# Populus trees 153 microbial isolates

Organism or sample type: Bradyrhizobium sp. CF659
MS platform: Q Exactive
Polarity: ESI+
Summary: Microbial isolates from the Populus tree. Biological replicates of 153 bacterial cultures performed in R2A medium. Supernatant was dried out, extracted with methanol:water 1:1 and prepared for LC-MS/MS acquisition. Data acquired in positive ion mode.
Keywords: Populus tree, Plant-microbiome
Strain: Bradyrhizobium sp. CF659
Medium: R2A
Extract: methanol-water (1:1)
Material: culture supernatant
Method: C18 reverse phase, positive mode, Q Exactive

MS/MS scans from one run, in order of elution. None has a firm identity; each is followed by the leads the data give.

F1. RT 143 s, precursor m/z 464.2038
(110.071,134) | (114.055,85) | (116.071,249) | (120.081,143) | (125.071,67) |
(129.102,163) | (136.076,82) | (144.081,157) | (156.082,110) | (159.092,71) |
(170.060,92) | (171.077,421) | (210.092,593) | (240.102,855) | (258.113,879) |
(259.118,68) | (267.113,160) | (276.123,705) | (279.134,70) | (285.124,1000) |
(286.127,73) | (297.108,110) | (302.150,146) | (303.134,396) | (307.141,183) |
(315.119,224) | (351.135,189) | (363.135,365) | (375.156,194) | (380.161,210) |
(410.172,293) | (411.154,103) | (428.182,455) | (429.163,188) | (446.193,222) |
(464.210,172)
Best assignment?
Likely formula C22H29N3O8 ([M+H]+, ion C22H30N3O8+).
Peak assignments: 110.071: C5H8N3+; 114.055: C5H8NO2+; 116.071: C5H10NO2+; 125.071: C6H9N2O+; 136.076: C8H10NO+; 144.081: C10H10N+; 156.082: C11H10N+; 159.092: C10H11N2+; 170.060: C11H8NO+; 171.077: C7H11N2O3+; 210.092: C14H12NO+; 240.102: C15H14NO2+; 258.113: C15H16NO3+; 267.113: C16H15N2O2+ (C6H15NO6 lost); 276.123: C15H18NO4+ (C7H12N2O4 lost); 279.134: C14H19N2O4+ (C8H11NO4 lost); 285.124: C16H17N2O3+ (C6H13NO5 lost); 297.108: C13H17N2O6+ (C9H13NO2 lost); 302.150: C16H20N3O3+ (C6H10O5 lost); 303.134: C16H19N2O4+ (C6H11NO4 lost); 307.141: C16H21NO5+•; 315.119: C13H19N2O7+ (C9H11NO lost); 351.135: C20H19N2O4+ (C2H11NO4 lost); 363.135: C21H19N2O4+ (CH11NO4 lost); 375.156: C19H23N2O6+ (C3H7NO2 lost); 380.161: C21H22N3O4+ (CH8O4 lost); 410.172: C22H24N3O5+ (3 H2O lost); 411.154: C22H23N2O6+ (2 H2O + NH3 lost); 428.182: C22H26N3O6+ (2 H2O lost); 446.193: C22H28N3O7+ (H2O lost)

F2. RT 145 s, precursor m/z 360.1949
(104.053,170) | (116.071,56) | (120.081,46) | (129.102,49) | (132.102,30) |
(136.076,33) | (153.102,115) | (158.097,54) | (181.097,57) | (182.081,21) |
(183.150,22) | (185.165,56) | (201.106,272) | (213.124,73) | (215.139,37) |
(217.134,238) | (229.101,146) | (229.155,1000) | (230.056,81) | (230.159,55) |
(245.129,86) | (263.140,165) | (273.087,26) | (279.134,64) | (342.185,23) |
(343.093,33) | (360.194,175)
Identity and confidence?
Likely formula C16H29N3O4S ([M+H]+, ion C16H30N3O4S+).
Peak assignments: 104.053: C4H10NS+; 116.071: C5H10NO2+; 153.102: C8H13N2O+; 158.097: C11H12N+; 181.097: C9H13N2O2+ (C7H17NO2S lost); 185.165: C10H21N2O+ (C6H9NO3S lost); 201.106: C9H17N2OS+ (C7H13NO3 lost); 213.124: C10H17N2O3+ (C6H13NOS lost); 217.134: C13H17N2O+ (C3H13NO3S lost); 229.101: C10H17N2O2S+ (C6H13NO2 lost); 229.155: C11H21N2O3+ (C5H9NOS lost); 245.129: C14H17N2O2+ (C2H13NO2S lost); 263.140: C14H19N2O3+ (C2H11NOS lost); 360.194: precursor
Possible structures for C16H29N3O4S [M+H]+ (probability): Met-Pro-Ile, CCC(C)C(NC(=O)C1CCCN1C(=O)C(N)CCSC)C(=O)O: 26%; Met-Pro-Leu, CSCCC(N)C(=O)N1CCCC1C(=O)NC(CC(C)C)C(=O)O: 21%; none of these: 53%

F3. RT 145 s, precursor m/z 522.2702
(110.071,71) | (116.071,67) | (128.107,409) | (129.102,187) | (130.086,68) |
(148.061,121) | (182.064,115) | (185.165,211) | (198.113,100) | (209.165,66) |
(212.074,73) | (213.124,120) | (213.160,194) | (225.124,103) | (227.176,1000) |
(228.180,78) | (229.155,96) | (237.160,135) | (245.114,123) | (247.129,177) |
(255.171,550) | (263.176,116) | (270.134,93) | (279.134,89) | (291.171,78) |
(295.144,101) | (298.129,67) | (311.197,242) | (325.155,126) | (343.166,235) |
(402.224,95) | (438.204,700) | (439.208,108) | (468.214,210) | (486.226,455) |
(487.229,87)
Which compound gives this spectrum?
By mass alone: 130.086 C6H12NO2+, 128.107 C7H14NO+, 116.071 C5H10NO2+, 110.071 C5H8N3+.

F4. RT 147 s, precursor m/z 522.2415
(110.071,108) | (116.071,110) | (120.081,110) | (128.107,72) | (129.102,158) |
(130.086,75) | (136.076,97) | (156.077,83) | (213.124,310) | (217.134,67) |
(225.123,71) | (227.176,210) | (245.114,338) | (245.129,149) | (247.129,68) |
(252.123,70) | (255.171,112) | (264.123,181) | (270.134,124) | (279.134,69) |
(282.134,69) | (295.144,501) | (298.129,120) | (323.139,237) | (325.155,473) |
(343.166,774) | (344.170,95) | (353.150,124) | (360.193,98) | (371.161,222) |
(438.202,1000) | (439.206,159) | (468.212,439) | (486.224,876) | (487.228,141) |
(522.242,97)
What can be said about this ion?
By mass alone: 156.077 C6H10N3O2+, 136.076 C8H10NO+, 130.086 C6H12NO2+, 128.107 C7H14NO+, 116.071 C5H10NO2+, 110.071 C5H8N3+.

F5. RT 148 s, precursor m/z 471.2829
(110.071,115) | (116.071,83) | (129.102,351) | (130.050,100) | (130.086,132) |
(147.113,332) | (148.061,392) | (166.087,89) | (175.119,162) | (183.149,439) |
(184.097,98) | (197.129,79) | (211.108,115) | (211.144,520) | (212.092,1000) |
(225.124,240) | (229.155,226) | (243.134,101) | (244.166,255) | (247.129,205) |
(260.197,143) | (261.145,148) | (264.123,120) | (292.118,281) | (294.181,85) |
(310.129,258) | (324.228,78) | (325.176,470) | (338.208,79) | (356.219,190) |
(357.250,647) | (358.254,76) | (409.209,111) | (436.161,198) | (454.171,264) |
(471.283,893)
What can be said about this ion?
Best ion formula, uncertain: C22H39N4O7+.
Peak assignments: 110.071: C5H8N3+; 116.071: C5H10NO2+; 130.050: C5H8NO3+; 130.086: C6H12NO2+; 147.113: C6H15N2O2+; 148.061: C5H10NO4+; 166.087: C9H12NO2+; 175.119: C6H15N4O2+; 183.149: C10H19N2O+; 184.097: C9H14NO3+; 197.129: C10H17N2O2+; 211.108: C10H15N2O3+; 211.144: C11H19N2O2+; 212.092: C10H14NO4+; 225.124: C11H17N2O3+; 229.155: C11H21N2O3+; 243.134: C11H19N2O4+; 244.166: C11H22N3O3+; 247.129: C10H19N2O5+; 260.197: C12H26N3O3+; 261.145: C11H21N2O5+; 264.123: C14H18NO4+; 294.181: C15H24N3O3+ (C7H15NO4 lost); 310.129: C15H20NO6+ (C7H19N3O lost); 324.228: C17H30N3O3+ (C5H9NO4 lost); 325.176: C16H25N2O5+ (C6H14N2O2 lost); 338.208: C17H28N3O4+ (C5H11NO3 lost); 356.219: C17H30N3O5+ (C5H9NO2 lost); 357.250: C17H33N4O4+ (C5H6O3 lost); 409.209: C19H29N4O6+ (C3H10O lost); 471.283: precursor

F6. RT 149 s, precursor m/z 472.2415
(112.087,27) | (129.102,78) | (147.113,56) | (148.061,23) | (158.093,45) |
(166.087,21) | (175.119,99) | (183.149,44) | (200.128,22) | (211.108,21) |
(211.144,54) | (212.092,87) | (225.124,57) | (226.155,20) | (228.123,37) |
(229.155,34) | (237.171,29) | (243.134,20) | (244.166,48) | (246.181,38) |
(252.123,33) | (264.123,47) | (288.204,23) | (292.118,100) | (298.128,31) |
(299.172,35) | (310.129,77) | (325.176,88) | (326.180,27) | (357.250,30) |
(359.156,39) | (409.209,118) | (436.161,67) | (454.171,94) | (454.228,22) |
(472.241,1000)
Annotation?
Best ion formula, uncertain: C20H34N5O8+. This scan alone may not settle the call.
Peak assignments: 112.087: C5H10N3+; 147.113: C6H15N2O2+; 148.061: C5H10NO4+; 158.093: C6H12N3O2+; 166.087: C9H12NO2+; 175.119: C6H15N4O2+; 183.149: C10H19N2O+; 200.128: C10H18NO3+; 211.108: C10H15N2O3+; 211.144: C11H19N2O2+; 212.092: C10H14NO4+; 225.124: C11H17N2O3+; 226.155: C11H20N3O2+; 228.123: C11H18NO4+; 229.155: C11H21N2O3+; 237.171: C12H21N4O+; 243.134: C11H19N2O4+; 244.166: C11H22N3O3+; 246.181: C11H24N3O3+; 264.123: C14H18NO4+; 288.204: C12H26N5O3+ (C8H8O5 lost); 292.118: C15H18NO5+ (C5H16N4O3 lost); 298.128: C14H20NO6+ (C6H14N4O2 lost); 299.172: C13H23N4O4+ (C7H11NO4 lost); 310.129: C15H20NO6+ (C5H14N4O2 lost); 325.176: C16H25N2O5+ (C4H9N3O3 lost); 357.250: C17H33N4O4+ (C3HNO4 lost); 359.156: C14H23N4O7+ (C6H11NO lost); 409.209: C19H29N4O6+ (CH5NO2 lost); 454.228: C20H32N5O7+ (H2O lost); 472.241: precursor

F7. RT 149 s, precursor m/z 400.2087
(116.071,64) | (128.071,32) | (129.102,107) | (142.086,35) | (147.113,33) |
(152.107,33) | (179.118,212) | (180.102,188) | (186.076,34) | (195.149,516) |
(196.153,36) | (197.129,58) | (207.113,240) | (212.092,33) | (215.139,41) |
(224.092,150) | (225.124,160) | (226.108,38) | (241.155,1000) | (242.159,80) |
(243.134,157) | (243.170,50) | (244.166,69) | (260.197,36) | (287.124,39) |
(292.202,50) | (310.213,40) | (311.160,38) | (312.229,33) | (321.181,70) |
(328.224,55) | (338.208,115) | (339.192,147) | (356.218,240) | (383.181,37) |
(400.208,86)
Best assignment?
Likely formula C18H29N3O7 ([M+H]+, ion C18H30N3O7+). This scan alone may not settle the call.
Peak assignments: 116.071: C5H10NO2+; 179.118: C10H15N2O+; 180.102: C10H14NO2+; 195.149: C11H19N2O+; 197.129: C10H17N2O2+; 207.113: C11H15N2O2+ (C7H15NO5 lost); 215.139: C10H19N2O3+ (C8H11NO4 lost); 224.092: C11H14NO4+ (C7H16N2O3 lost); 225.124: C11H17N2O3+ (C7H13NO4 lost); 241.155: C12H21N2O3+ (C6H9NO4 lost); 243.134: C11H19N2O4+ (C7H11NO3 lost); 243.170: C12H23N2O3+ (C6H7NO4 lost); 244.166: C11H22N3O3+ (C7H8O4 lost); 292.202: C16H26N3O2+ (C2H4O5 lost); 321.181: C17H25N2O4+ (CH5NO3 lost); 328.224: C16H30N3O4+ (C2O3 lost); 338.208: C17H28N3O4+ (CH2O3 lost); 339.192: C17H27N2O5+ (CH3NO2 lost); 356.218: C17H30N3O5+ (CO2 lost); 400.208: precursor

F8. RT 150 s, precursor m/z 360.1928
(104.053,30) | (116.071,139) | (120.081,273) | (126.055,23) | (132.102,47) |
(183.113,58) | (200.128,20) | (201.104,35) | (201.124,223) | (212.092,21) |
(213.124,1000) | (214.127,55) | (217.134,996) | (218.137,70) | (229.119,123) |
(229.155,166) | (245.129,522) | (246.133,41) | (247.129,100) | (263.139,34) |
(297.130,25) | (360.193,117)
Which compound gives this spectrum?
[M+H]+ of C19H25N3O4; probably Phe-Pro-Pro, NC(Cc1ccccc1)C(=O)N1CCCC1C(=O)N1CCCC1C(=O)O or a near isomer. Likely class: Polypeptides.
Peak assignments: 116.071: C5H10NO2+; 132.102: C6H14NO2+; 183.113: C9H15N2O2+ (C10H11NO2 lost); 201.124: C9H17N2O3+ (C10H9NO lost); 213.124: C10H17N2O3+ (C9H9NO lost); 217.134: C13H17N2O+ (C6H9NO3 lost); 229.119: C10H17N2O4+ (C9H9N lost); 229.155: C11H21N2O3+ (C8H5NO lost); 245.129: C14H17N2O2+ (C5H9NO2 lost); 360.193: precursor
Possible structures for C19H25N3O4 [M+H]+ (probability): Phe-Pro-Pro, NC(Cc1ccccc1)C(=O)N1CCCC1C(=O)N1CCCC1C(=O)O: 74%; Pro-Phe-Pro, O=C(NC(Cc1ccccc1)C(=O)N1CCCC1C(=O)O)C1CCCN1: 6%; none of these: 20%

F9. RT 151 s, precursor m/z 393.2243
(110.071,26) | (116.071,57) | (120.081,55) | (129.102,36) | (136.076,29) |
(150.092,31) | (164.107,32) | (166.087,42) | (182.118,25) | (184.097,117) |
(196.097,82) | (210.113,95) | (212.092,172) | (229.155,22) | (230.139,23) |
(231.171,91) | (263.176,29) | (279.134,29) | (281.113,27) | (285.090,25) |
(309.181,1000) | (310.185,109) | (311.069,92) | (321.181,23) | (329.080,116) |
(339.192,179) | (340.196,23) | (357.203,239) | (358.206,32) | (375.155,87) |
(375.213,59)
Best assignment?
Best ion formula, uncertain: C17H33N2O8+.
Peak assignments: 116.071: C5H10NO2+; 166.087: C9H12NO2+; 184.097: C9H14NO3+; 196.097: C10H14NO3+ (C7H19NO5 lost); 210.113: C11H16NO3+ (C6H17NO5 lost); 212.092: C10H14NO4+ (C7H19NO4 lost); 231.171: C11H23N2O3+ (C6H10O5 lost); 309.181: C16H25N2O4+ (CH8O4 lost); 339.192: C17H27N2O5+ (3 H2O lost); 357.203: C17H29N2O6+ (2 H2O lost); 375.213: C17H31N2O7+ (H2O lost)

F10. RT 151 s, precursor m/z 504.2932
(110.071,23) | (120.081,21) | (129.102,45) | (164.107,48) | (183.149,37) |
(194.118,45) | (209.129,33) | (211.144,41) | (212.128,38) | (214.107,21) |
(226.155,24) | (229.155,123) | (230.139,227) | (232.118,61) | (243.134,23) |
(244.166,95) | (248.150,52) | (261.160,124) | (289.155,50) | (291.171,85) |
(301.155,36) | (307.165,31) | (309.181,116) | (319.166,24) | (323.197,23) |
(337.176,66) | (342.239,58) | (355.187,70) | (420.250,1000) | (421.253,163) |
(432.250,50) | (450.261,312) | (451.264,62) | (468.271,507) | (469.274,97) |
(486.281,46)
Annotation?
Formula candidates: C23H42N3O9+ (85% of fragment height). Precursor loses 2 H2O to 468.271, 3 H2O to 450.261.

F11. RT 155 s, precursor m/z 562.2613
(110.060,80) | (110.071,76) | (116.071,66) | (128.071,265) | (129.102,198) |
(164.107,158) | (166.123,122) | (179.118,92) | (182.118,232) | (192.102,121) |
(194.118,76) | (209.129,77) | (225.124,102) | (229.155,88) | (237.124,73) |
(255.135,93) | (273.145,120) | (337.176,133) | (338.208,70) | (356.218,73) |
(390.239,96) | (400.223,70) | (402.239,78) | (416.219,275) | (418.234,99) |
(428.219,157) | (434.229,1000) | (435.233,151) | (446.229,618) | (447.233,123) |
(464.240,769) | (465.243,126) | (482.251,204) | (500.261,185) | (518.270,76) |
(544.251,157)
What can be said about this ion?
Formula candidates: C24H40N3O12+ (100% of fragment height). The first would be C24H39N3O12 as [M+H]+. Under C24H40N3O12+: fragments: 544.251 C24H38N3O11+, 518.270 C23H40N3O10+, 500.261 C23H38N3O9+, 482.251 C23H36N3O8+, 464.240 C23H34N3O7+, 446.229 C23H32N3O6+, 434.229 C22H32N3O6+, 428.219 C23H30N3O5+, 418.234 C22H32N3O5+, 416.219 C22H30N3O5+, 402.239 C22H32N3O4+, 400.223 C22H30N3O4+, 390.239 C21H32N3O4+, 356.218 C17H30N3O5+, 338.208 C17H28N3O4+, 337.176 C17H25N2O5+, 273.145 C12H21N2O5+, 255.135 C12H19N2O4+, 237.124 C12H17N2O3+, 229.155 C11H21N2O3+, 225.124 C11H17N2O3+, 209.129 C11H17N2O2+, 194.118 C11H16NO2+, 192.102 C11H14NO2+, 182.118 C10H16NO2+, 179.118 C10H15N2O+, 166.123 C10H16NO+, 164.107 C10H14NO+, 128.071 C6H10NO2+, 116.071 C5H10NO2+, 110.071 C5H8N3+, 110.060 C6H8NO+. Precursor loses H2O to 544.251.

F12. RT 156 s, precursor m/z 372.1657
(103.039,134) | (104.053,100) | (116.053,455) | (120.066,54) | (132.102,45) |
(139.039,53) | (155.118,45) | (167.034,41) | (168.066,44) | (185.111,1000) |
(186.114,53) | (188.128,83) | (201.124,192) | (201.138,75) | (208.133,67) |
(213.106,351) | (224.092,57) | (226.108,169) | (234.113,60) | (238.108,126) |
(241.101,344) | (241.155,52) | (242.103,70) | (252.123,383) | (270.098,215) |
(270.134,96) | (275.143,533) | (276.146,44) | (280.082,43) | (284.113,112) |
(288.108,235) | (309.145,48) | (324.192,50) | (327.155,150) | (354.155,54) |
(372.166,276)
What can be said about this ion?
Ion formula C17H26NO8+; adduct and structure open. This scan alone may not settle the call. Some main peaks are unassigned, so the spectrum may be mixed.

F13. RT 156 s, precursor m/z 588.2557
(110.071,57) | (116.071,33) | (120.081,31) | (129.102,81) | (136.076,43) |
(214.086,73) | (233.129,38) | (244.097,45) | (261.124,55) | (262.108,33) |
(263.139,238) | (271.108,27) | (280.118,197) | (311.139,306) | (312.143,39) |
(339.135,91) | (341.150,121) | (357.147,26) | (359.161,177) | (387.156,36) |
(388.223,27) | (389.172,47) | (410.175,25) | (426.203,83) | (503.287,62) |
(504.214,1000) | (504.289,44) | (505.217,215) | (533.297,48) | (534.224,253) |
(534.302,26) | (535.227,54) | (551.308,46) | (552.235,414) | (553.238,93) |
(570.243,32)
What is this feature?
Best ion formula, uncertain: C29H38N3O10+.
Peak assignments: 110.071: C5H8N3+; 136.076: C8H10NO+; 214.086: C13H12NO2+; 244.097: C14H14NO3+; 261.124: C14H17N2O3+; 263.139: C14H19N2O3+; 280.118: C14H18NO5+; 311.139: C18H19N2O3+; 339.135: C19H19N2O4+; 341.150: C19H21N2O4+; 359.161: C19H23N2O5+; 389.172: C20H25N2O6+ (C9H13NO4 lost); 426.203: C23H28N3O5+ (C6H10O5 lost); 504.214: C28H30N3O6+ (CH8O4 lost); 534.224: C29H32N3O7+ (3 H2O lost); 552.235: C29H34N3O8+ (2 H2O lost)

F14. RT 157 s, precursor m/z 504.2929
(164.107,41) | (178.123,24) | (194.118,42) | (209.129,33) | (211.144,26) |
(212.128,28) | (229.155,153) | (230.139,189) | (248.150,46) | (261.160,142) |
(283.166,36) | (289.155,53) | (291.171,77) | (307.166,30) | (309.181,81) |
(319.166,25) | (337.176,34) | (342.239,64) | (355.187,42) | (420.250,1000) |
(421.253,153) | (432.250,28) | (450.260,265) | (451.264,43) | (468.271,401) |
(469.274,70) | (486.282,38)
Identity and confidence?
Best ion formula, uncertain: C23H42N3O9+.
Peak assignments: 164.107: C10H14NO+; 194.118: C11H16NO2+; 229.155: C11H21N2O3+; 230.139: C11H20NO4+; 248.150: C11H22NO5+; 261.160: C15H21N2O2+; 309.181: C16H25N2O4+ (C7H17NO5 lost); 342.239: C17H32N3O4+ (C6H10O5 lost); 355.187: C17H27N2O6+ (C6H15NO3 lost); 420.250: C22H34N3O5+ (CH8O4 lost); 450.260: C23H36N3O6+ (3 H2O lost); 468.271: C23H38N3O7+ (2 H2O lost)

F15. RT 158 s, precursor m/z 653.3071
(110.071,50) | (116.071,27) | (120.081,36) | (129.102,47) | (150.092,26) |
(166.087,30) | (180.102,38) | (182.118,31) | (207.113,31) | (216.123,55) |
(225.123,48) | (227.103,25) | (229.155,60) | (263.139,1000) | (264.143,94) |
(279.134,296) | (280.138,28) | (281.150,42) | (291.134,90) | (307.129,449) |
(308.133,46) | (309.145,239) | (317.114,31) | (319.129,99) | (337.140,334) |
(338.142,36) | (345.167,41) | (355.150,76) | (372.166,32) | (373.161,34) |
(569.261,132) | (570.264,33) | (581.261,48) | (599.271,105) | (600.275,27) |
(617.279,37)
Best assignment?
Formula candidates: C35H45N2O10+ (93% of fragment height).

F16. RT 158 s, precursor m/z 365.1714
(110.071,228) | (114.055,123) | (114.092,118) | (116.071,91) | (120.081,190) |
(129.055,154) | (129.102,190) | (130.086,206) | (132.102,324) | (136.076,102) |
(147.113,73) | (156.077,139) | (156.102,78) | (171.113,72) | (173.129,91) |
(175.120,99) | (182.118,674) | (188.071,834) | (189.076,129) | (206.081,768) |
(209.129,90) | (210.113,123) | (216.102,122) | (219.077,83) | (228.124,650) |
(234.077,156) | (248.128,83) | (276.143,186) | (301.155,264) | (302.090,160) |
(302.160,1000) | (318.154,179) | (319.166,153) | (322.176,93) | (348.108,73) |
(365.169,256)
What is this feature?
Best ion formula, uncertain: C18H25N2O6+.
Peak assignments: 114.055: C5H8NO2+; 114.092: C6H12NO+; 116.071: C5H10NO2+; 129.055: C6H9O3+; 130.086: C6H12NO2+; 132.102: C6H14NO2+; 136.076: C8H10NO+; 147.113: C6H15N2O2+; 156.102: C8H14NO2+; 171.113: C8H15N2O2+ (C10H10O4 lost); 173.129: C8H17N2O2+ (C10H8O4 lost); 182.118: C10H16NO2+ (C8H9NO4 lost); 188.071: C11H10NO2+ (C7H15NO4 lost); 206.081: C11H12NO3+ (C7H13NO3 lost); 209.129: C11H17N2O2+ (C7H8O4 lost); 210.113: C11H16NO3+ (C7H9NO3 lost); 216.102: C13H14NO2+ (C5H11NO4 lost); 219.077: C11H11N2O3+ (C7H14O3 lost); 228.124: C11H18NO4+ (C7H7NO2 lost); 234.077: C12H12NO4+ (C6H13NO2 lost); 248.128: C14H18NO3+ (C4H7NO3 lost); 301.155: C17H21N2O3+ (CH2O2 + H2O lost); 319.166: C17H23N2O4+ (CH2O2 lost); 365.169: precursor
